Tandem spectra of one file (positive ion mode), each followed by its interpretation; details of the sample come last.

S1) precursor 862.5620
361.273 = 3
363.290 = 100 (C23H39O3+)
385.274 = 80
387.289 = 4
673.518 = 4
827.517 = 9 (C48H76O9P+ loss of H2O + NH3)
845.531 = 30 (C48H78O10P+ loss of NH3)
862.558 = 53 (C48H81NO10P+ precursor)
Result: Tentative composition C48H81NO10P+. RT = 286 s

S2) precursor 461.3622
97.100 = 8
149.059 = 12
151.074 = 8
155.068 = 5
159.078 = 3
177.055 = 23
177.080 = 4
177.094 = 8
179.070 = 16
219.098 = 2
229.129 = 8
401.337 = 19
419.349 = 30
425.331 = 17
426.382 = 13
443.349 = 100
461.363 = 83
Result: The ion is C29H49O4+. This scan alone may not settle the call. RT = 264 s

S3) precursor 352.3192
67.057 = 9
81.072 = 11
95.087 = 15
109.101 = 9 (C8H13+)
121.102 = 6 (C9H13+)
123.116 = 6 (C9H15+)
131.086 = 5 (C10H11+)
133.102 = 5 (C10H13+)
135.116 = 7 (C10H15+)
159.116 = 6
173.130 = 8
187.147 = 5
201.164 = 6
205.195 = 5 (C15H25+)
271.241 = 19 (C20H31+ loss of C2H11NO2)
289.254 = 27 (C20H33O+ loss of C2H9NO)
335.294 = 100 (C22H39O2+ loss of NH3)
352.320 = 80 (C22H42NO2+ precursor)
Result: Tentative composition C22H42NO2+. RT = 295 s

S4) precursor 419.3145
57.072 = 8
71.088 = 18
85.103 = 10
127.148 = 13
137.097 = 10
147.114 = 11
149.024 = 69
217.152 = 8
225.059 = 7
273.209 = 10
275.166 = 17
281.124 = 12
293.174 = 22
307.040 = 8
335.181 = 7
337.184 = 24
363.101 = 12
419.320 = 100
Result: C26H43O4+; most likely C26H42O4 as [M+H]+. No structure assigned. RT = 275 s

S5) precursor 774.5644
184.073 = 25 (C5H15NO4P+)
633.518 = 2
756.553 = 79 (C42H79NO8P+ loss of H2O)
774.561 = 100 (C42H81NO9P+ precursor)
Result: Tentatively the lipid PC 34:2;O (C42H80NO9P, [M+H]+). This scan alone may not settle the call. RT = 271 s

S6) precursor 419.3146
57.074 = 5
71.088 = 15
85.103 = 10
127.148 = 11 (C9H19+)
149.023 = 82 (C8H5O3+)
153.054 = 3
167.034 = 2
275.165 = 20 (C17H23O3+)
293.178 = 7
419.316 = 100 (C26H43O4+ precursor)
Result: Likely Diisononyl phthalate, CC(C)CCCCCCOC(=O)c1ccccc1C(=O)OCCCCCCC(C)C or a close isomer (C26H42O4, [M+H]+). Likely class: Benzene and substituted derivatives. RT = 295 s.
Chance of each structure for C26H42O4 [M+H]+: Diisononyl phthalate, CC(C)CCCCCCOC(=O)c1ccccc1C(=O)OCCCCCCC(C)C: 0.76; Bis(3,5,5-trimethylhexyl) phthalate, CC(CCOC(=O)c1ccccc1C(=O)OCCC(C)CC(C)(C)C)CC(C)(C)C: 0.08; other: 0.16

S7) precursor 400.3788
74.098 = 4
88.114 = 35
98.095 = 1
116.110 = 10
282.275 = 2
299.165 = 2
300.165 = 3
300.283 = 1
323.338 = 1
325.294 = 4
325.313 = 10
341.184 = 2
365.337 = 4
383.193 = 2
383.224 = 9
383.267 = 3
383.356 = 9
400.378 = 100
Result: Tentative composition C24H50NO3+. This scan alone may not settle the call. RT = 264 s

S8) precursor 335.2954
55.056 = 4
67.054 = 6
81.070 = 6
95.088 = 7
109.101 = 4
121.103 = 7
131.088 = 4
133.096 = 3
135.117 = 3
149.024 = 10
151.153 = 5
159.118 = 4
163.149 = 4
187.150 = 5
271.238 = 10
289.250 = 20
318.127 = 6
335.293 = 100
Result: Tentative composition C22H39O2+. RT = 294 s

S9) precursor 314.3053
69.072 = 4
81.071 = 3
83.087 = 3
91.055 = 3 (C7H7+)
93.072 = 3
95.087 = 3
97.102 = 3 (C7H13+)
121.102 = 5 (C9H13+)
135.117 = 7 (C10H15+)
149.023 = 3
149.132 = 7 (C11H17+)
163.147 = 4 (C12H19+)
177.162 = 3
191.179 = 2
247.241 = 23 (C18H31+ loss of CH9NO2)
265.253 = 29 (C18H33O+ loss of CH7NO)
297.280 = 76 (C19H37O2+ loss of NH3)
314.305 = 100 (C19H40NO2+ precursor)
Result: Likely the lipid FA 18:1 methyl ester (C19H36O2, [M+NH4]+). RT = 290 s

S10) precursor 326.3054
69.072 = 9
81.071 = 13 (C6H9+)
95.087 = 12 (C7H11+)
109.102 = 9 (C8H13+)
119.086 = 8 (C9H11+)
121.101 = 10 (C9H13+)
123.118 = 8 (C9H15+)
133.102 = 13 (C10H13+)
135.118 = 9 (C10H15+)
147.117 = 13 (C11H15+)
149.132 = 9 (C11H17+)
161.132 = 14 (C12H17+)
175.148 = 10 (C13H19+)
179.179 = 8 (C13H23+)
245.227 = 75 (C18H29+ loss of C2H11NO2)
263.237 = 100 (C18H31O+ loss of C2H9NO)
309.280 = 90 (C20H37O2+ loss of NH3)
326.306 = 83 (C20H40NO2+ precursor)
Result: C20H40NO2+; most likely C20H36O2 as [M+NH4]+. No structure assigned. Likely class: Fatty Acyls. RT = 274 s

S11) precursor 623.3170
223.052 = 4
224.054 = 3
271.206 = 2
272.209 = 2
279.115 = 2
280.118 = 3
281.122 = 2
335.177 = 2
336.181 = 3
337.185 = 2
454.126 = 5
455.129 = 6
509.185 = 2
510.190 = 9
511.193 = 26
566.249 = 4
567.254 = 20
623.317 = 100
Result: Tentative composition C33H51O7P2+. The selected precursor is its M+2 isotope peak. RT = 279 s

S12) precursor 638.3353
223.052 = 4 (C11H12O3P+)
271.206 = 4
279.115 = 5 (C15H20O3P+)
335.178 = 6
453.124 = 8 (C21H27O7P2+)
509.186 = 27 (C25H35O7P2+)
565.249 = 21 (C29H43O7P2+ loss of C4H11N)
621.310 = 100 (C33H51O7P2+ loss of NH3)
638.337 = 16 (C33H54NO7P2+ precursor)
Result: Tentative composition C33H54NO7P2+. RT = 275 s.
Chance of each structure for C33H50O7P2 [M+NH4]+: CC(C)(C)c1ccc(OP2OCC3(CO2)COP(=O)(Oc2ccc(C(C)(C)C)cc2C(C)(C)C)OC3)c(C(C)(C)C)c1: 0.39; other: 0.61

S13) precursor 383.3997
59.063 = 1
81.072 = 2
83.084 = 1
95.088 = 1
163.150 = 1
193.196 = 1 (C14H25+)
309.311 = 1
321.319 = 1
338.341 = 11 (C22H44NO+ loss of C2H7N)
365.313 = 2
365.372 = 2
383.398 = 100 (C24H51N2O+ precursor)
Result: Tentative composition C24H51N2O+. RT = 269 s.
Chance of each structure for C24H50N2O [M+H]+: N',N'-dimethyldocosanehydrazide, CCCCCCCCCCCCCCCCCCCCCC(=O)NN(C)C: 0.17; N-[3-(dimethylamino)propyl]nonadecanamide, CCCCCCCCCCCCCCCCCCC(=O)NCCCN(C)C: 0.14; N-[4-(dimethylamino)butyl]octadecanamide, CCCCCCCCCCCCCCCCCC(=O)NCCCCN(C)C: 0.04; other: 0.65

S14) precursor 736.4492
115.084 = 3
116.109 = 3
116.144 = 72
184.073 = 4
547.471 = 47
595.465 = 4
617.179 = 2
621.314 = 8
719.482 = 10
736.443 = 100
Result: By mass alone: 116.144 C7H18N+. Formula candidates: C36H66NO14+ (score 0.10, explains 69%). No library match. RT = 283 s

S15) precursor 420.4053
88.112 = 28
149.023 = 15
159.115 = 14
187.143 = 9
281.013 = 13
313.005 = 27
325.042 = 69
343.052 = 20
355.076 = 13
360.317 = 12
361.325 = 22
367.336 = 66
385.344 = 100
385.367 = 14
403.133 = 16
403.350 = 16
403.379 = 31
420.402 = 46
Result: Precursor loses NH3 to 403.379, H2O + NH3 to 385.367. By mass alone: 88.112 C5H14N+. No confident formula. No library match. RT = 267 s

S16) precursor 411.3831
67.060 = 10
69.070 = 2
74.097 = 16
81.072 = 4
93.072 = 4
109.102 = 66 (C8H13+)
127.111 = 15 (C8H15O+)
137.096 = 8 (C9H13O+)
138.098 = 4
151.027 = 5
267.269 = 11 (C18H35O+)
327.082 = 4
351.203 = 5
353.325 = 2
393.361 = 18
393.378 = 27
394.339 = 24
411.385 = 100 (C26H51O3+ precursor)
Result: The ion is C26H51O3+. Likely class: Fatty Acyls. This scan alone may not settle the call. RT = 274 s

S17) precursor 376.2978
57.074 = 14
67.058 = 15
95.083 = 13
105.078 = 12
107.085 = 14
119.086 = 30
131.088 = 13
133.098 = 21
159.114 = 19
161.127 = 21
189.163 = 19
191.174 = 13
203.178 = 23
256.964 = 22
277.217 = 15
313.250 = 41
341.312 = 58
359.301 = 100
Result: By mass alone: 119.086 C9H11+, 107.085 C8H11+. No confident formula. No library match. RT = 272 s

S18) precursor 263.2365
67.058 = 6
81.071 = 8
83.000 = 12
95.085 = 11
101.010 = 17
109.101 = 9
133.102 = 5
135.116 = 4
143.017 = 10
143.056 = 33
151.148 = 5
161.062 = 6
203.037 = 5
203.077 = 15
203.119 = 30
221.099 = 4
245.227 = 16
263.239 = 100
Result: Tentative composition C18H31O+. RT = 274 s

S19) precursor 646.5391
159.117 = 2
253.195 = 11 (C19H25+)
254.203 = 4
271.206 = 7 (C19H27O+)
293.227 = 2
307.242 = 6 (C23H31+)
317.228 = 2
325.254 = 6 (C23H33O+)
335.238 = 13 (C24H31O+)
341.248 = 2
353.248 = 78 (C24H33O2+)
371.259 = 100
389.270 = 100 (C24H37O4+)
611.504 = 6 (C40H67O4+ loss of H2O + NH3)
629.515 = 13 (C40H69O5+ loss of NH3)
646.541 = 46 (C40H72NO5+ precursor)
Result: Tentative composition C40H72NO5+. RT = 288 s

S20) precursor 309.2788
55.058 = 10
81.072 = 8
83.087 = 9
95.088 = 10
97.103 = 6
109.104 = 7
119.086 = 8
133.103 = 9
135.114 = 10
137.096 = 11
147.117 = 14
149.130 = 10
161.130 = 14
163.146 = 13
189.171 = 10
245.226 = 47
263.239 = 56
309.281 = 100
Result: The ion is C20H37O2+. This scan alone may not settle the call. RT = 271 s

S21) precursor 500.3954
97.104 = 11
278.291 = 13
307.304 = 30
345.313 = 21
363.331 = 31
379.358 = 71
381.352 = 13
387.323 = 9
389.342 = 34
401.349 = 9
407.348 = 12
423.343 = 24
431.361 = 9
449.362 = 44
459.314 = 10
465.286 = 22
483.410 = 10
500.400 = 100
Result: No confident formula. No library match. RT = 268 s

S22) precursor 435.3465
125.060 = 4 (C7H9O2+)
153.054 = 13 (C8H9O3+)
253.145 = 4 (C14H21O4+)
267.160 = 4 (C15H23O4+)
277.180 = 4 (C17H25O3+)
281.175 = 5 (C16H25O4+)
295.191 = 7 (C17H27O4+)
305.210 = 4 (C19H29O3+)
309.207 = 7 (C18H29O4+)
323.223 = 8 (C19H31O4+)
337.233 = 6
351.255 = 5 (C21H35O4+ loss of C6H12)
365.268 = 7 (C22H37O4+ loss of C5H10)
375.327 = 4 (C25H43O2+ loss of C2H4O2)
379.284 = 7 (C23H39O4+ loss of C4H8)
417.337 = 10 (C27H45O3+ loss of H2O)
418.163 = 38
435.347 = 100 (C27H47O4+ precursor)
Result: C27H47O4+; most likely C27H46O4 as [M+H]+. No structure assigned. RT = 269 s

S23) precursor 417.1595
57.073 = 2
147.021 = 2 (C5H8O3P+)
147.116 = 6 (C11H15+)
159.080 = 2 (C11H11O+)
165.030 = 1
193.040 = 1 (C3H15O5P2+)
205.040 = 1
213.161 = 1
215.142 = 5 (C15H19O+)
223.052 = 7 (C11H12O3P+)
229.001 = 5 (C5H11O6P2+)
243.173 = 2 (C17H23O+)
271.205 = 5
279.113 = 10 (C8H25O6P2+)
305.033 = 6 (C11H15O6P2+)
335.175 = 16
361.095 = 15 (C15H23O6P2+ loss of C4H8)
417.158 = 100 (C19H31O6P2+ precursor)
Result: The ion is C19H31O6P2+. RT = 272 s

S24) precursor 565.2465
205.039 = 1
215.143 = 3 (C15H19O+)
223.052 = 15 (C11H12O3P+)
241.064 = 2
271.205 = 4 (C19H27O+)
279.114 = 9 (C15H20O3P+)
297.126 = 2
335.178 = 7
397.061 = 4 (C17H19O7P2+)
453.123 = 18 (C21H27O7P2+)
509.186 = 68 (C25H35O7P2+ loss of C4H8)
565.248 = 100 (C29H43O7P2+ precursor)
Result: Tentative composition C29H43O7P2+. RT = 282 s

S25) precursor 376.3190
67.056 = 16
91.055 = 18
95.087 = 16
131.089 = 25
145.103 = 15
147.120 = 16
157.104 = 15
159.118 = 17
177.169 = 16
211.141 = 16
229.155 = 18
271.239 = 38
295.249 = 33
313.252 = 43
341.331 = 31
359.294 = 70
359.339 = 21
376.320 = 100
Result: Precursor loses NH3 to 359.294. By mass alone: 159.118 C12H15+, 91.055 C7H7+. Commonly read as 91.055 (benzyl or tropylium), though other structures fit. No confident formula. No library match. RT = 292 s

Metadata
Sample origin: Mus musculus
Run details: genotype: control (shLacz adenovirus); material: liver tissue (pooled); method: positive mode; treatment: 5% ethanol diet, 10 days
Study: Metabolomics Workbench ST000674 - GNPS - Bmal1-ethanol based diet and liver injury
Keywords: Metabolomics Workbench, ST000674, MS analysis
